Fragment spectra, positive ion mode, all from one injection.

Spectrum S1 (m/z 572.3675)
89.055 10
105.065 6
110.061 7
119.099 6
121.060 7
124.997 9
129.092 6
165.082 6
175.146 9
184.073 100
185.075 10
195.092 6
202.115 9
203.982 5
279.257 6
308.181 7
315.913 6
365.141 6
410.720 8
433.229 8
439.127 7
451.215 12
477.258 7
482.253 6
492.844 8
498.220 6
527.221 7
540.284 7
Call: Best ion formula, uncertain: C30H55NO7P+. Elutes at 413 s.
Peak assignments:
- 110.061 = C6H8NO+
- 129.092 = C7H13O2+
- 175.146 = C13H19+
- 184.073 = C5H15NO4P+

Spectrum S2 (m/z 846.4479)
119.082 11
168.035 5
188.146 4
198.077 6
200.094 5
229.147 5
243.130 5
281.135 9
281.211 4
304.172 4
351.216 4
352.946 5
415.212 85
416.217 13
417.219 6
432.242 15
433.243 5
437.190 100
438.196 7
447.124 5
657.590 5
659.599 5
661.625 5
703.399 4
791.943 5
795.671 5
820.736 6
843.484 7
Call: Best ion formula, uncertain: C48H64NO12+. Another ion of the same compound would help confirm this. Elutes at 360 s.
Peak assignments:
- 198.077 = C9H12NO4+
- 281.211 = C17H29O3+
- 304.172 = C21H22NO+
- 351.216 = C20H31O5+
- 415.212 = C24H31O6+
- 432.242 = C17H38NO11+
- 437.190 = C33H25O+

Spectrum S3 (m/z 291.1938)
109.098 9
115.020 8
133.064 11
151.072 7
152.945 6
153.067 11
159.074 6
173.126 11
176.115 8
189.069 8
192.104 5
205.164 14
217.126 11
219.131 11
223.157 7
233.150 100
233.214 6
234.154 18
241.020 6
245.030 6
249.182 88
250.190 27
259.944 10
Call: The ion is C18H27O3+. This scan alone may not settle the call. Some main peaks are unassigned, so the spectrum may be mixed. Elutes at 395 s.

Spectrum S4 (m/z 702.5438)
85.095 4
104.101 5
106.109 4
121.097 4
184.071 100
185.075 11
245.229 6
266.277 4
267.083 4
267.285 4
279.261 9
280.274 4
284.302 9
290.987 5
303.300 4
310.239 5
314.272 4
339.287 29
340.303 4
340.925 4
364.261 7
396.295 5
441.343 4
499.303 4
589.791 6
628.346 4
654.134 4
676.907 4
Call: Best ion formula, uncertain: C39H77NO7P+. Class: Glycerophospholipids. Elutes at 405 s.
Peak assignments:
- 184.071 = C5H15NO4P+
- 310.239 = C18H32NO3+
- 339.287 = C21H39O3+

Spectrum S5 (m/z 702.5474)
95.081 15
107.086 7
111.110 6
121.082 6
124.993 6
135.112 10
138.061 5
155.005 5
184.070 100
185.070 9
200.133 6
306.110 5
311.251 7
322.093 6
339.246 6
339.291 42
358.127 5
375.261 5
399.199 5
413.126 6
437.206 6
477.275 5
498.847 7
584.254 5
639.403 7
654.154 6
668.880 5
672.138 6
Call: The ion is C39H77NO7P+. This scan alone may not settle the call. Elutes at 399 s.

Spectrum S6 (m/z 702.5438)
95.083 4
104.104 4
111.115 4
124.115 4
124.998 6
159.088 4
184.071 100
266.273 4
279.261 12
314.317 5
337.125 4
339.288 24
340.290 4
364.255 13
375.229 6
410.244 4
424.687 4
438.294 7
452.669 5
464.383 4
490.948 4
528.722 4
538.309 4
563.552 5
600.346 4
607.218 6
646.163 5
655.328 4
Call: Best ion formula, uncertain: C39H77NO7P+. Class: Glycerophospholipids. Elutes at 409 s.
Peak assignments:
- 184.071 = C5H15NO4P+
- 339.288 = C21H39O3+
- 438.294 = C21H45NO6P+

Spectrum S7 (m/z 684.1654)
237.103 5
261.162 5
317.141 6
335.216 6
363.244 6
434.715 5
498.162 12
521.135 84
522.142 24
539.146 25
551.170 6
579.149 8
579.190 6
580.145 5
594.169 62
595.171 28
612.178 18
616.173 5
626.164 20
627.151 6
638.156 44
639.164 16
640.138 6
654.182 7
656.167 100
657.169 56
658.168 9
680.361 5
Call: Losses from the precursor: CO to 656.167, CH2O2 to 638.156. Elutes at 389 s.

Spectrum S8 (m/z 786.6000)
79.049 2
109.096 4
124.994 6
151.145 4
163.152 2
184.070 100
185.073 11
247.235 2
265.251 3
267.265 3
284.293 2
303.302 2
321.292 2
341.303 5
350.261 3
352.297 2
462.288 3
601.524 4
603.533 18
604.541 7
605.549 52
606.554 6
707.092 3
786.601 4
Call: The ion is C44H85NO8P+. Elutes at 406 s.

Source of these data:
Source: Homo sapiens
Acquired on: maXis
Study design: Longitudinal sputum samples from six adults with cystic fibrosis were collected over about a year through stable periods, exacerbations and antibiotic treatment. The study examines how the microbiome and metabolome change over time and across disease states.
This injection: method: Bruker maXis Impact II, C18 reversed-phase LC-MS/MS; material: sputum; extract: ethyl acetate and methanol; clinical group: cystic fibrosis
Dataset: Longitudinal CF Sputum Samples
Tags: Cystic Fibrosis
